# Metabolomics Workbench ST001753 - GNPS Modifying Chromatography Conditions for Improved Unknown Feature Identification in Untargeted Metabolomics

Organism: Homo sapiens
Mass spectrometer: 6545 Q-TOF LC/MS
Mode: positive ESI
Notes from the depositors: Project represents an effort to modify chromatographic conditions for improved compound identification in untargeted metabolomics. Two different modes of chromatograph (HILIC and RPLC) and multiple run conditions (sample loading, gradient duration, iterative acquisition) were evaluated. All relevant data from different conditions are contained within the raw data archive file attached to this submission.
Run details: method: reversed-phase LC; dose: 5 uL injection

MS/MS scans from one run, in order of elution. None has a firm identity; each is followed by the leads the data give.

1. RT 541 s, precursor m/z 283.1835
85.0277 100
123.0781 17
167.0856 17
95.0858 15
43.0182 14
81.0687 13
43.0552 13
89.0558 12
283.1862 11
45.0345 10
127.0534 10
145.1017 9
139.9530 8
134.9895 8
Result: Low-mass fragments fit 95.0858 C7H11+, 45.0345 C2H5O+, 43.0552 C3H7+, 43.0182 C2H3O+. Tentative formulas, best first: C16H28O2P+ 0.29.

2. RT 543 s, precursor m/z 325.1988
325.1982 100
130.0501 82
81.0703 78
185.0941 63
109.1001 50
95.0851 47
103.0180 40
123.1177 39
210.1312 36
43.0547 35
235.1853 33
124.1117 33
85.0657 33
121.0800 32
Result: Low-mass fragments fit 124.1117 C8H14N+, 123.1177 C9H15+, 95.0851 C7H11+, 85.0657 C5H9O+, 81.0703 C6H9+, 43.0547 C3H7+.

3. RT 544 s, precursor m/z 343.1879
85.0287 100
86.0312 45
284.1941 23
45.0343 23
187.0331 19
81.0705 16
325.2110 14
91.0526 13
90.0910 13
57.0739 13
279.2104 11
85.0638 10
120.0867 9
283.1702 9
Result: Low-mass fragments fit 90.0910 C4H12NO+, 85.0287 C4H5O2+, 81.0705 C6H9+, 45.0343 C2H5O+.

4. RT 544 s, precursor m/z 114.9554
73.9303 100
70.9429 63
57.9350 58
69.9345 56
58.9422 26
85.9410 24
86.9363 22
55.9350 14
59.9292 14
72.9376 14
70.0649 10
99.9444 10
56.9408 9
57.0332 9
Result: Reads as inorganic or metal-containing ion. Estimated probability 0.80.

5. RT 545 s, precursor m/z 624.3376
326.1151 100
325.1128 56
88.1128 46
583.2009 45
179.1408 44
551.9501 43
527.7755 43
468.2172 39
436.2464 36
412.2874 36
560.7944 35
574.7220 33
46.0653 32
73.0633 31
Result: Low-mass fragments fit 88.1128 C5H14N+, 46.0653 C2H8N+.

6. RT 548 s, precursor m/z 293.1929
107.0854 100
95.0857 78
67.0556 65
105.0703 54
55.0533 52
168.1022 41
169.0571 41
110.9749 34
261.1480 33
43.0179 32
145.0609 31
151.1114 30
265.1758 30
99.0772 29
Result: Low-mass fragments fit 107.0854 C8H11+, 105.0703 C8H9+, 95.0857 C7H11+, 55.0533 C4H7+, 43.0179 C2H3O+.

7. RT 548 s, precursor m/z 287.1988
97.0642 100 C6H9O+
164.8729 100
109.0646 60 C7H9O+
95.0857 31 C7H11+
269.1903 21 C19H25O+ (H2O lost)
287.1994 17 precursor
111.0431 12 C6H7O2+
165.8723 12
113.9784 12
223.1474 12 C17H19+ (C2H8O2 lost)
159.1166 11 C12H15+
51.9407 10
244.1317 10
241.1557 10
Result: [M+H]+ of C19H26O2; a weak lead is 4-Androstene-3,17-dione, CC12CCC3C(CCC4=CC(=O)CCC43C)C1CCC2=O or something close to it. Estimated probability 0.52.
Ranked candidates for C19H26O2 [M+H]+: 24% 4-Androstene-3,17-dione, CC12CCC3C(CCC4=CC(=O)CCC43C)C1CCC2=O | 11% CC1C(=O)CCC2C1CC1C2CCC2=CC(=O)CCC21C | 4% CC1C2=CC(=O)CCC2(C)C2CCC3(C)C(=O)CCC3C12 | 61% something else

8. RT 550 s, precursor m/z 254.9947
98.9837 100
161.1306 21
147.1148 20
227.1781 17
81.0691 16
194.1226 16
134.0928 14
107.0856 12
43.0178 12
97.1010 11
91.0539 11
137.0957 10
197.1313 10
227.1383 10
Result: Low-mass fragments fit 43.0178 C2H3O+.

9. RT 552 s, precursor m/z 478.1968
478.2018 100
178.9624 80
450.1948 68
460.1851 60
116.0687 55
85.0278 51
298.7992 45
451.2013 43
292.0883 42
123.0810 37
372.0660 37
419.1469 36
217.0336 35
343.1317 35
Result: Mass differences fit H2O to 460.1851. Low-mass fragments fit 123.0810 C8H11O+, 85.0278 C4H5O2+.

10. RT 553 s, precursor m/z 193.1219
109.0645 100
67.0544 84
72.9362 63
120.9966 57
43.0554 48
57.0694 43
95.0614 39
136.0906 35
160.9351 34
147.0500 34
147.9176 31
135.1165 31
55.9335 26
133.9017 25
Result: Likely formula C12H16O2 ([M+H]+, ion C12H17O2+). Some main peaks are unassigned, so the spectrum may be mixed.

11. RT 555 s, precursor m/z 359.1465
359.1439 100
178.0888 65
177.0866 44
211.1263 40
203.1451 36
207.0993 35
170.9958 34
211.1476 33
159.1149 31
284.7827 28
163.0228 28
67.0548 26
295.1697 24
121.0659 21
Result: Low-mass fragments fit 67.0548 C5H7+.

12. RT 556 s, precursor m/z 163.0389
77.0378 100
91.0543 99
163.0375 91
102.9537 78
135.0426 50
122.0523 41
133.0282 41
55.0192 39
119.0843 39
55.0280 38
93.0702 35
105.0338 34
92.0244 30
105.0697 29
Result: Likely formula C9H6O3 ([M+H]+, ion C9H7O3+).

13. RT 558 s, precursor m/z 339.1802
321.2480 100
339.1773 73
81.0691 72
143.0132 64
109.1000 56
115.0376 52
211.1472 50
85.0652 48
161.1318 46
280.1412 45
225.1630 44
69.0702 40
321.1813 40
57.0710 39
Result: Low-mass fragments fit 161.1318 C12H17+, 85.0652 C5H9O+, 69.0702 C5H9+.

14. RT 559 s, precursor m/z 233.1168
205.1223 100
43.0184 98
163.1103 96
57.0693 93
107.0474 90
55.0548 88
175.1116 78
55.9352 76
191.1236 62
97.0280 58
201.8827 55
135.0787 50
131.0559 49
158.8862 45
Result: Best ion formula, uncertain: C14H17O3+. Some main peaks are unassigned, so the spectrum may be mixed.

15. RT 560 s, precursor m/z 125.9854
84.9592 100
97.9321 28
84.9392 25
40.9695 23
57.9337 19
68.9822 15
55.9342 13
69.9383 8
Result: Reads as inorganic or metal-containing ion. Estimated probability 0.80.
